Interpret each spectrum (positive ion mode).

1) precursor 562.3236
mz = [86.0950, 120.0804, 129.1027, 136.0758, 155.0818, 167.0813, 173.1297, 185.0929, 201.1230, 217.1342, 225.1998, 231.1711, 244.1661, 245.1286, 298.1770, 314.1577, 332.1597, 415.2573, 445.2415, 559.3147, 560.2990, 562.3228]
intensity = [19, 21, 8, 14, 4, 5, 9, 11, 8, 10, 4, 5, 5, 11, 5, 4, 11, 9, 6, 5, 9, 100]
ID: Likely formula C28H43N5O7 ([M+H]+, ion C28H44N5O7+). Likely class: Polypeptides. This scan alone may not settle the call. Estimated probability 0.89. RT = 3.4 min.
Peak assignments: 562.3228 = C28H44N5O7+ (precursor); 445.2415 = C23H33N4O5+; 332.1597 = C17H22N3O4+; 298.1770 = C14H24N3O4+; 245.1286 = C14H17N2O2+; 244.1661 = C11H22N3O3+; 231.1711 = C11H23N2O3+; 217.1342 = C13H17N2O+; 201.1230 = C9H17N2O3+; 185.0929 = C8H13N2O3+; 173.1297 = C8H17N2O2+; 167.0813 = C8H11N2O2+; 155.0818 = C7H11N2O2+; 136.0758 = C8H10NO+; 129.1027 = C6H13N2O+; 120.0804 = C8H10N+

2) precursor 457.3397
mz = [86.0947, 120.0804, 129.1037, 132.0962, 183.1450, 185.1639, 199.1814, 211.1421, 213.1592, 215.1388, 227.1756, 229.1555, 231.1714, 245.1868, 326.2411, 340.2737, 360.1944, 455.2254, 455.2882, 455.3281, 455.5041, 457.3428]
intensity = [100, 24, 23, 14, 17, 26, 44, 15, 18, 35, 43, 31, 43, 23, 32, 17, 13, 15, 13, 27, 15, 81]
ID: Likely formula C23H44N4O5 ([M+H]+, ion C23H45N4O5+). Estimated probability 0.92. RT = 3.6 min.
Peak assignments: 457.3428 = C23H45N4O5+ (precursor); 340.2737 = C22H34N3+; 245.1868 = C12H25N2O3+; 231.1714 = C11H23N2O3+; 229.1555 = C11H21N2O3+; 227.1756 = C12H23N2O2+; 215.1388 = C10H19N2O3+; 213.1592 = C11H21N2O2+; 199.1814 = C11H23N2O+; 185.1639 = C10H21N2O+; 120.0804 = C8H10N+

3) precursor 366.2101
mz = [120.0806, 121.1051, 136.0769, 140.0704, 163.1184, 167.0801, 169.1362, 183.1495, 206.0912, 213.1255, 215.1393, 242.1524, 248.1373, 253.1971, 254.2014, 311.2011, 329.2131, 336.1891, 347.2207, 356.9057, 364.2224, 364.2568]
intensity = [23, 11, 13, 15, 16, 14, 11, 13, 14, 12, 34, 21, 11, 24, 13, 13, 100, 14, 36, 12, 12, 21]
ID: By mass alone: 136.0769 C8H10NO+, 120.0806 C8H10N+. Commonly read as 120.0806 (phenylalanine immonium), though other structures fit. No confident formula. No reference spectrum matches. RT = 3.7 min

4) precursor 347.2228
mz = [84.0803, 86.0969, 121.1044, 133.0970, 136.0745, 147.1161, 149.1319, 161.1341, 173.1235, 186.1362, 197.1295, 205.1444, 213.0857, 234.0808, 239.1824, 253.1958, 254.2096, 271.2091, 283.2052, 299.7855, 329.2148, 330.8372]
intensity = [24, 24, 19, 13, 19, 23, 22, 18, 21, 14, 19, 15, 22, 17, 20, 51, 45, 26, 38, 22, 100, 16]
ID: Mass differences fit CH2O2 + H2O to 283.2052. By mass alone: 86.0969 C5H12N+, 84.0803 C5H10N+. Commonly read as 86.0969 (leucine or isoleucine immonium), 84.0803 (lysine or pipecolate immonium), though other structures fit. No confident formula. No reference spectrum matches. RT = 3.8 min

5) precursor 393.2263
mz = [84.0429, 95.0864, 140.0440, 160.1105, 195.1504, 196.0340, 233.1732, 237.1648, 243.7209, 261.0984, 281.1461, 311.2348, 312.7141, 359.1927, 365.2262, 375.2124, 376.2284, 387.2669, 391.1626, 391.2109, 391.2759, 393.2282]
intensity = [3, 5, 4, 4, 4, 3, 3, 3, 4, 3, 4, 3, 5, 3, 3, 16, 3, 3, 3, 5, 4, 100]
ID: Tentatively 6-keto-PGF1a, CCCCCC(O)C=CC1C(O)CC(O)C1CC(=O)CCCCC(=O)O (C20H34O6, [M+Na]+). RT = 4.2 min

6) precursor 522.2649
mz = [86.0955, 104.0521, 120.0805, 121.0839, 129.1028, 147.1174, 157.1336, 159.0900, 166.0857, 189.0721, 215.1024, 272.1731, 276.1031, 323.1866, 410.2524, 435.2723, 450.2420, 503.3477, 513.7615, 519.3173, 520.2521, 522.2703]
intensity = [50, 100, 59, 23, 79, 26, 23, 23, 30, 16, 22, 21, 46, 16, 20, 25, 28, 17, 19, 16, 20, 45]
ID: By mass alone: 147.1174 C11H15+, 120.0805 C8H10N+, 86.0955 C5H12N+. Commonly read as 120.0805 (phenylalanine immonium), 86.0955 (leucine or isoleucine immonium), though other structures fit. No confident formula. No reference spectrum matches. RT = 4.4 min

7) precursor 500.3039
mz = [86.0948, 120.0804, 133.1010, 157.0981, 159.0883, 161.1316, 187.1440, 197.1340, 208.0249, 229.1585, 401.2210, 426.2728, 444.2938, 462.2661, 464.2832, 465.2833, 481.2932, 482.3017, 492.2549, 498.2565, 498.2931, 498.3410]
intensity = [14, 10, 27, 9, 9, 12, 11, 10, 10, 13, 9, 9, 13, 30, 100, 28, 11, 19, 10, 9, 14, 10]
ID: Tentatively Taurochenodeoxycholic acid, CC(CCC(=O)NCCS(=O)(=O)O)C1CCC2C3C(O)CC4CC(O)CCC4(C)C3CCC12C or a related isomer (C26H45NO6S, [M+H]+). Likely class: Steroids and steroid derivatives. Estimated probability 0.56. RT = 4.6 min.
Peak assignments: 464.2832 = C26H42NO4S+ (loss of 2 H2O); 229.1585 = C16H21O+; 208.0249 = C9H6NO5+; 197.1340 = C15H17+; 161.1316 = C12H17+; 133.1010 = C10H13+; 120.0804 = C8H10N+
Chance of each structure for C26H45NO6S [M+H]+: Taurodeoxycholic acid, CC(CCC(=O)NCCS(=O)(=O)O)C1CCC2C3CCC4CC(O)CCC4(C)C3CC(O)C12C 0.10; Taurochenodeoxycholic acid, CC(CCC(=O)NCCS(=O)(=O)O)C1CCC2C3C(O)CC4CC(O)CCC4(C)C3CCC12C 0.05; CC(CCC(=O)NCCS(=O)(=O)O)C1CCC2C1C(C)CC1C2C(O)CC2CC(O)CCC21C 0.04; CC(CCC(=O)NCCS(=O)(=O)O)C1CCC2C3C(O)CC4C(O)CCCC4(C)C3CCC12C 0.04; none of these 0.77

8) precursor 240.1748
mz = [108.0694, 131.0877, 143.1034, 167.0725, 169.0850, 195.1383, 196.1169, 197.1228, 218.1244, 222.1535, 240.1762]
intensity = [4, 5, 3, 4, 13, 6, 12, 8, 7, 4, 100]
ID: Ion formula probably C17H22N+. This scan alone may not settle the call. RT = 4.7 min

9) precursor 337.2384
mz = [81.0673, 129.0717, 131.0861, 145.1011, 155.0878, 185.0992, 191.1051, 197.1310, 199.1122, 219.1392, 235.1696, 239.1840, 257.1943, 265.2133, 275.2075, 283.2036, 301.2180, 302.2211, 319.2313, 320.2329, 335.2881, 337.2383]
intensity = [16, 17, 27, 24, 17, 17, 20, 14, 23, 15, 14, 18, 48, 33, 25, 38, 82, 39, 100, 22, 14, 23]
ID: Mass differences fit 2 H2O to 301.2180. By mass alone: 145.1011 C11H13+, 131.0861 C10H11+. No confident formula. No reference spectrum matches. RT = 5.0 min

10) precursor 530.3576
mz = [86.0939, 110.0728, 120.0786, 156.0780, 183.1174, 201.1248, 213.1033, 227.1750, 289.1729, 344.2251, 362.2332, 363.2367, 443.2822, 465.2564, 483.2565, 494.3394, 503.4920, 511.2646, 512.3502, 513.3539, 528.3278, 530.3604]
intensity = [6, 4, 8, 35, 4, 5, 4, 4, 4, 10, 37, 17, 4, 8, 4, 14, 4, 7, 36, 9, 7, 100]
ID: Ion formula probably C30H48N3O5+. Estimated probability 0.51. RT = 5.0 min.
Peak assignments: 530.3604 = C30H48N3O5+ (precursor); 512.3502 = C30H46N3O4+ (loss of H2O); 494.3394 = C30H44N3O3+ (loss of 2 H2O); 362.2332 = C21H32NO4+; 227.1750 = C12H23N2O2+; 213.1033 = C13H13N2O+; 201.1248 = C9H17N2O3+; 183.1174 = C14H15+

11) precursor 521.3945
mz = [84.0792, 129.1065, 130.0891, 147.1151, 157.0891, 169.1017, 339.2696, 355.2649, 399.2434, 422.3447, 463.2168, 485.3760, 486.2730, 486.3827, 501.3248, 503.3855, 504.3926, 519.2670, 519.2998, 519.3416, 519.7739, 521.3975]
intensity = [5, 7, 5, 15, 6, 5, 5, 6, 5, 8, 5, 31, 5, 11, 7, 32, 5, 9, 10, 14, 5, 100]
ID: Likely formula C30H52N2O5 ([M+H]+, ion C30H53N2O5+). RT = 5.2 min

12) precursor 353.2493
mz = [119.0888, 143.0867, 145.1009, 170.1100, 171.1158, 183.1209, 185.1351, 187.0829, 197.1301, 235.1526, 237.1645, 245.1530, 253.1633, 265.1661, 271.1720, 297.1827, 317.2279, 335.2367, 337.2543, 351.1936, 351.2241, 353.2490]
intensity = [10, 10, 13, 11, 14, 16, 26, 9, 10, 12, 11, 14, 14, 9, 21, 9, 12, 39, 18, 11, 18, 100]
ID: Composition C24H33O2+; not identified further. May be an in-source fragment. RT = 5.3 min

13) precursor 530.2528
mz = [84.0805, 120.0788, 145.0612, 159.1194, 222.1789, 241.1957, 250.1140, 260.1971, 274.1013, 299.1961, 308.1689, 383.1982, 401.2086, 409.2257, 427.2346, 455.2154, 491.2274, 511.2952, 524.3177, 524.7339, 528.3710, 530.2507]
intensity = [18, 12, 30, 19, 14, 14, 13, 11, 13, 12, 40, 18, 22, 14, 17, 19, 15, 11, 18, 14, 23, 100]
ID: Mass differences fit C5H7NO3 to 401.2086. By mass alone: 84.0805 C5H10N+. Commonly read as 84.0805 (lysine or pipecolate immonium), though other structures fit. No confident formula. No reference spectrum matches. RT = 5.6 min

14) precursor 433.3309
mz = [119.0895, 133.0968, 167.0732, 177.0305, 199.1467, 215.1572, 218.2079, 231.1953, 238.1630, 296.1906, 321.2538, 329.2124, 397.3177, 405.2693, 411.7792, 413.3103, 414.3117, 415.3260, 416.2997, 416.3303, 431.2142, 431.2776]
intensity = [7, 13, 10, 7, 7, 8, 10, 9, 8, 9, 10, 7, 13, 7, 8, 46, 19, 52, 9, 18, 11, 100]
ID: Ion formula probably C27H45O4+. This scan alone may not settle the call. Some main peaks are unassigned, so the spectrum may be mixed. RT = 5.8 min

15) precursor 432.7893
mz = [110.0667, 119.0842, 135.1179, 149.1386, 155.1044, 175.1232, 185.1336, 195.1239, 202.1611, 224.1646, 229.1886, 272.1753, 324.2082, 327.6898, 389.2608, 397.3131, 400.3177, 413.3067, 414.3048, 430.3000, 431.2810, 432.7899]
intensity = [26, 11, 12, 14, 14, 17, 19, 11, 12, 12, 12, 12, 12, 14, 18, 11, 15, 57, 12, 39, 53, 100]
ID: By mass alone: 149.1386 C5H17N4O+, 135.1179 C10H15+. No confident formula. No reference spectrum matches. RT = 5.8 min

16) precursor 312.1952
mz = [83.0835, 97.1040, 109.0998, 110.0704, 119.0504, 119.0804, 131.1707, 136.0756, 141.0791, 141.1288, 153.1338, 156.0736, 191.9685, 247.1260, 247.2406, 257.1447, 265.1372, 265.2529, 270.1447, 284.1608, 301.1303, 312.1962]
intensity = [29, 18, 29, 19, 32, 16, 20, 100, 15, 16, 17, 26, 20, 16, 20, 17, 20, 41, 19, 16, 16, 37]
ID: Ion formula probably C20H26NO2+. This scan alone may not settle the call. Some main peaks are unassigned, so the spectrum may be mixed. RT = 6.1 min

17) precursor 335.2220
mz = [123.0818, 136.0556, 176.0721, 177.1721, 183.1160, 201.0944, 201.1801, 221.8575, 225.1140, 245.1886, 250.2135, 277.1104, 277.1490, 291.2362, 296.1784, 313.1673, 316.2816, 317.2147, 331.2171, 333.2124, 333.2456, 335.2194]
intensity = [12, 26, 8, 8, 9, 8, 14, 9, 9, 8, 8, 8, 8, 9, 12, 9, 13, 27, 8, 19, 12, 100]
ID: Likely formula C20H30O4 ([M+H]+, ion C20H31O4+). RT = 6.2 min

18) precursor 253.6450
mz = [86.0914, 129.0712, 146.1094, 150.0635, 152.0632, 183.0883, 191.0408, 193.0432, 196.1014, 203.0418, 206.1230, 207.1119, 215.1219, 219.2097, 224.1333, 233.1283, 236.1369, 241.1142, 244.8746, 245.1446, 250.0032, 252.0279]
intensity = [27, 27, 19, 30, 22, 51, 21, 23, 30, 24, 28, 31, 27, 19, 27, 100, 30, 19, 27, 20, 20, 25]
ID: No confident formula. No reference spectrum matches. RT = 6.4 min

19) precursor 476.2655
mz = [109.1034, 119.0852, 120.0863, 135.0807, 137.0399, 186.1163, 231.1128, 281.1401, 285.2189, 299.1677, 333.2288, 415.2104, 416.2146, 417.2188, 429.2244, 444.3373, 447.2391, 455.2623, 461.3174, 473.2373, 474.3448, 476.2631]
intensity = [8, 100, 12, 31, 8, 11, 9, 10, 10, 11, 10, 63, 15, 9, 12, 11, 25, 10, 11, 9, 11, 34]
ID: By mass alone: 119.0852 C9H11+. No confident formula. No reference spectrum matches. RT = 6.5 min

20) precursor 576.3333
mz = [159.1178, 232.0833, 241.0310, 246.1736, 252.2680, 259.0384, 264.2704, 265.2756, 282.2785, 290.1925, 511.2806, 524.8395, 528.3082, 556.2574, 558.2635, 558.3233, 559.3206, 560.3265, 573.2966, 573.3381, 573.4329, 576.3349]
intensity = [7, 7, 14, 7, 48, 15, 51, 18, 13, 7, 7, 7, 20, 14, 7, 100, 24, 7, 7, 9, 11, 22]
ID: Mass differences fit H2O to 558.3233. Candidate ion formulas, none certain: C35H46NO6+, score 0.70; C28H51NO9P+, score 0.28. Under C35H46NO6+: fragment formulas: 558.3233 C35H44NO5+, 528.3082 C34H42NO4+, 511.2806 C34H39O4+, 290.1925 C21H24N+, 282.2785 C18H36NO+, 264.2704 C18H34N+, 252.2680 C17H34N+, 232.0833 C9H14NO6+, 159.1178 C12H15+. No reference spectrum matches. RT = 6.6 min

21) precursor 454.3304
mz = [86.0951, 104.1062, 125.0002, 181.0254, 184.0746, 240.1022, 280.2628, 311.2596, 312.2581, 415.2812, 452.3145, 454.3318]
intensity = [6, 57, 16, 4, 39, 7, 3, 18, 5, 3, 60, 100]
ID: Composition C22H49NO6P+; not identified further. RT = 7.0 min

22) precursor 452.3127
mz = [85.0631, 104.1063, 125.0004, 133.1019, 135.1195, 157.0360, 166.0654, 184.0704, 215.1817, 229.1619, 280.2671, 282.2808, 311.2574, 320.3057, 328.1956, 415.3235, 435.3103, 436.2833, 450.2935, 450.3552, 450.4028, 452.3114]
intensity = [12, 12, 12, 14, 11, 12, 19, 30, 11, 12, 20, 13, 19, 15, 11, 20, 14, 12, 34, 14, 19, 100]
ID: Composition C22H47NO6P+; not identified further. This scan alone may not settle the call. RT = 7.0 min

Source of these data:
Organism or sample type: Mus musculus
MS platform: maXis
Antibiotics: none
Genotype: Iga knockout
Strain: C57Bl/6
Material: feces
Treatment: high-fat diet
Method: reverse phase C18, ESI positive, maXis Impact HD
Extract: ethanol-water (9:1)
Health: obese no IgA
Time: 11 months
Study: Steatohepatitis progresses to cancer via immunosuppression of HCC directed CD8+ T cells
